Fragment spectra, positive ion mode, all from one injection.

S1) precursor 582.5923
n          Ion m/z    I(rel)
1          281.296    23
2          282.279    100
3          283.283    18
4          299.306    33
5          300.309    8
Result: [M+NH4]+ of C36H72N2O2; probably N-[2-(hexadecanoylamino)ethyl]octadecanamide, CCCCCCCCCCCCCCCCCC(=O)NCCNC(=O)CCCCCCCCCCCCCCC or a near isomer. (p = 0.71). It comes off at 10.5 min.
Fragment ions: 281.296 = C18H37N2+; 282.279 = C18H36NO+; 299.306 = C18H39N2O+
Ranked candidates for C36H72N2O2 [M+NH4]+: N-[2-(hexadecanoylamino)ethyl]octadecanamide, CCCCCCCCCCCCCCCCCC(=O)NCCNC(=O)CCCCCCCCCCCCCCC (71%); none of these (29%)

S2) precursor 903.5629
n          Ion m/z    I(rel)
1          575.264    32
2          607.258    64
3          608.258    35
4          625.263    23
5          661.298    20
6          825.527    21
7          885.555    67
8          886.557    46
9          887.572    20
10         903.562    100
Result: Ion C55H75N4O7+, likely [M+H]+ of C55H74N4O7; structure open. Class: Tetrapyrroles and derivatives. (p = 0.81). It comes off at 11.1 min.
Fragment ions: 575.264 = C35H35N4O4+; 607.258 = C37H37NO7+•; 625.263 = C35H37N4O7+; 885.555 = C55H73N4O6+; 886.557 = C55H74N4O6+•; 903.562 = C55H75N4O7+ precursor
Ranked candidates for C55H74N4O7 [M+H]+: C=Cc1c(C)c2cc3nc(c4c5nc(cc6[nH]c(cc1[nH]2)c(C)c6CC)C(C)=C5C(=O)OC4(O)C(=O)OC)C(CCC(=O)OCC=C(C)CCCC(C)CCCC(C)CCCC(C)C)C3C (18%); C=Cc1c(C)c2cc3nc(c4c5[nH]c(cc6nc(cc1[nH]2)C(CO)=C6CC)c(C)c5C(=O)C4(O)C(=O)OC)C(CCC(=O)OCC=C(C)CCCC(C)CCCC(C)CCCC(C)C)C3C (in silico) (3%); none of these (79%)

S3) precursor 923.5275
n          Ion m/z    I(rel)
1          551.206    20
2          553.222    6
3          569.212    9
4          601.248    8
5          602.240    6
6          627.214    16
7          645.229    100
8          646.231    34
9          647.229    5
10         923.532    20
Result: Ion C55H72N4NaO7+, likely [M+Na]+ of C55H72N4O7; structure open. This scan alone may not settle the call. (p = 0.73). It comes off at 11.2 min.
Fragment ions: 645.229 = C35H34N4NaO7+; 923.532 = C55H72N4NaO7+ precursor

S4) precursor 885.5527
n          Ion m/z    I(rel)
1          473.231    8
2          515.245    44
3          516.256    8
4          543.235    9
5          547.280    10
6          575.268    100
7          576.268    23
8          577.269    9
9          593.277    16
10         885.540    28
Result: Ion C55H73N4O6+, likely [M+H]+ of C55H72N4O6; structure open. This scan alone may not settle the call. (p = 0.71). It comes off at 11.1 min.
Fragment ions: 547.280 = C32H39N2O6+; 575.268 = C37H37NO5+•; 593.277 = C35H37N4O5+
Ranked candidates for C55H72N4O6 [M+H]+: Pheophytin-b, C=Cc1c(C)c2cc3nc(c4c5[nH]c(cc6nc(cc1[nH]2)C(C=O)=C6CC)c(C)c5C(=O)C4C(=O)OC)C(CCC(=O)OCC=C(C)CCCC(C)CCCC(C)CCCC(C)C)C3C (5%); C=CC1=C(C)C2=NC1=CC1=NC(=C(CC)C1=CO)C=c1[nH]c3c(c1C)C(=O)C(C(=O)OC)C=3C1=NC(=C2)C(C)C1CCC(=O)OCC=C(C)CCCC(C)CCCC(C)CCCC(C)C (4%); C=CC1=C(C)c2cc3[nH]c(c4c5nc(cc6[nH]c(cc1n2)c(C=O)c6CC)C(C)=C5C(=O)C4C(=O)OC)C(CCC(=O)OCC=C(C)CCCC(C)CCCC(C)CCCC(C)C)C3C (4%); C=CC1=C(CO)c2cc3[nH]c(cc4nc(c5c6[nH]c(cc1n2)c(C)c6C(O)=C5C(=O)OC)C(CCC(=O)OCC=C(C)CCCC(C)CCCC(C)CCCC(C)C)C4C)c(C)c3C=C (4%); none of these (83%)

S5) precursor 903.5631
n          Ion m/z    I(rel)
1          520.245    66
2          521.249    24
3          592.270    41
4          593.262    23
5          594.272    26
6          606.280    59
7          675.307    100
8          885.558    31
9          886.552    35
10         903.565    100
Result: Ion C55H75N4O7+, likely [M+H]+ of C55H74N4O7; structure open. This scan alone may not settle the call. (p = 0.77). It comes off at 10.5 min.
Fragment ions: 520.245 = C29H34N3O6+; 592.270 = C37H38NO6+; 593.262 = C36H37N2O6+; 594.272 = C36H38N2O6+•; 675.307 = C41H43N2O7+; 903.565 = C55H75N4O7+ precursor

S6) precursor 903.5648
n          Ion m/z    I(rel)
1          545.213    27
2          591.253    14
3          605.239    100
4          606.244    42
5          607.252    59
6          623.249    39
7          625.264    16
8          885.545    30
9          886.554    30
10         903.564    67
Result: Tentative composition C55H75N4O7+. (p = 0.51). It comes off at 11.1 min.
Fragment ions: 545.213 = C30H31N3O7+•; 605.239 = C35H33N4O6+; 607.252 = C35H35N4O6+; 623.249 = C35H35N4O7+; 625.264 = C35H37N4O7+; 903.564 = C55H75N4O7+ precursor
Ranked candidates for C55H74N4O7 [M+H]+: C=Cc1c(C)c2cc3nc(c4c5[nH]c(cc6nc(cc1[nH]2)C(C=O)=C6CC)c(C)c5C(=O)C4(O)C(=O)OC)C(CCC(=O)OCCC(C)CCCC(C)CCCC(C)CCCC(C)C)C3C (in silico) (10%); none of these (90%)

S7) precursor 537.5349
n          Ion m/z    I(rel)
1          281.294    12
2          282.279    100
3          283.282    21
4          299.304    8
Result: Tentatively N-[2-(hexadecanoylamino)ethyl]hexadecanamide, CCCCCCCCCCCCCCCC(=O)NCCNC(=O)CCCCCCCCCCCCCCC or a related isomer (C34H68N2O2, [M+H]+). Class: Fatty Acyls. (p = 0.68). It comes off at 10.5 min.
Fragment ions: 281.294 = C18H37N2+; 282.279 = C18H36NO+
Ranked candidates for C34H68N2O2 [M+H]+: N-[2-(hexadecanoylamino)ethyl]hexadecanamide, CCCCCCCCCCCCCCCC(=O)NCCNC(=O)CCCCCCCCCCCCCCC (68%); none of these (32%)

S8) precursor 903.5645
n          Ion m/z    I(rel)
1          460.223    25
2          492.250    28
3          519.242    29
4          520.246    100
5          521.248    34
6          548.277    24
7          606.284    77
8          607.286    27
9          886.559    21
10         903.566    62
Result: Tentative composition C55H75N4O7+. This scan alone may not settle the call. (p = 0.70). It comes off at 10.7 min.
Fragment ions: 460.223 = C27H30N3O4+; 519.242 = C34H33NO4+•; 606.284 = C38H40NO6+; 886.559 = C55H74N4O6+•; 903.566 = C55H75N4O7+ precursor

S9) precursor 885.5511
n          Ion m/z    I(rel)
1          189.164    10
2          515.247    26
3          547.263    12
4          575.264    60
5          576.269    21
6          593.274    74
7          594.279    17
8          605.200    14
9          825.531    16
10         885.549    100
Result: Tentative composition C55H73N4O6+. (p = 0.81). It comes off at 11.1 min.
Fragment ions: 189.164 = C14H21+; 515.247 = C35H33NO3+•; 575.264 = C35H35N4O4+; 593.274 = C35H37N4O5+; 825.531 = C53H69N4O4+; 885.549 = C55H73N4O6+ precursor

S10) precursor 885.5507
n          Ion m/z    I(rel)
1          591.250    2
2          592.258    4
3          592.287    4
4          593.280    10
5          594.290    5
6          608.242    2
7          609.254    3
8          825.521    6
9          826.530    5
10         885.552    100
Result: Tentative composition C55H73N4O6+. It comes off at 10.8 min.

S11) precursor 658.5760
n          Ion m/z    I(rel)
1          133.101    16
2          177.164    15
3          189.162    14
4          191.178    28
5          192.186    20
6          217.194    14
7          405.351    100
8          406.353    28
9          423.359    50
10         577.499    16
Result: Ion C42H76NO4+, likely [M+NH4]+ of C42H72O4; structure open. Much of the strong signal is not assigned to this ion. It comes off at 10.8 min.

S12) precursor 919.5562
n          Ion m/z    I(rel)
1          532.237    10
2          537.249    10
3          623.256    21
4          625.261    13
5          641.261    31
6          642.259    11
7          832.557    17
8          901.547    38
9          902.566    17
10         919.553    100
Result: Tentative composition C55H75N4O8+. Class: Tetrapyrroles and derivatives. (p = 0.60). It comes off at 11.1 min.
Fragment ions: 532.237 = C34H32N2O4+•; 641.261 = C35H37N4O8+; 901.547 = C55H73N4O7+; 919.553 = C55H75N4O8+ precursor

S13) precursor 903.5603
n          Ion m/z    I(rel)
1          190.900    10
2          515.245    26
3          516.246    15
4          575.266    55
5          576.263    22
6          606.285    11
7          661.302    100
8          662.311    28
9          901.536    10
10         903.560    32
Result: Tentative composition C55H75N4O7+. This scan alone may not settle the call. (p = 0.73). It comes off at 10.8 min.
Fragment ions: 516.246 = C30H34N3O5+; 575.266 = C35H35N4O4+; 576.263 = C36H36N2O5+•; 606.285 = C38H40NO6+; 661.302 = C39H41N4O6+; 662.311 = C41H44NO7+; 903.560 = C55H75N4O7+ precursor

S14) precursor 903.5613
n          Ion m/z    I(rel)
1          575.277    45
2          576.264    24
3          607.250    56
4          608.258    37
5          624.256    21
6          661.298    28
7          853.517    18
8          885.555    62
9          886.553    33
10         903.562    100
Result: Tentative composition C55H75N4O7+. This scan alone may not settle the call. It comes off at 11.1 min.

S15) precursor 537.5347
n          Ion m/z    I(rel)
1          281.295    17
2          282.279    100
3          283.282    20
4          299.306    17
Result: Tentatively N-[2-(hexadecanoylamino)ethyl]hexadecanamide, CCCCCCCCCCCCCCCC(=O)NCCNC(=O)CCCCCCCCCCCCCCC or a related isomer (C34H68N2O2, [M+H]+). Class: Fatty Acyls. (p = 0.68). It comes off at 10.4 min.
Fragment ions: 281.295 = C18H37N2+; 282.279 = C18H36NO+; 299.306 = C18H39N2O+
Ranked candidates for C34H68N2O2 [M+H]+: N-[2-(hexadecanoylamino)ethyl]hexadecanamide, CCCCCCCCCCCCCCCC(=O)NCCNC(=O)CCCCCCCCCCCCCCC (68%); none of these (32%)

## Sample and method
Organism or sample type: Atta texana
Acquired on: maXis
Study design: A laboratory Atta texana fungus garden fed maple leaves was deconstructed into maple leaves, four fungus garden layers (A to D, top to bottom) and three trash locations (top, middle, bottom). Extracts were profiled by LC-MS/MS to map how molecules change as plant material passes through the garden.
Setting: fungus garden layer B
Extract: dichloromethane-methanol (2:1)
Material: fungus garden
Method: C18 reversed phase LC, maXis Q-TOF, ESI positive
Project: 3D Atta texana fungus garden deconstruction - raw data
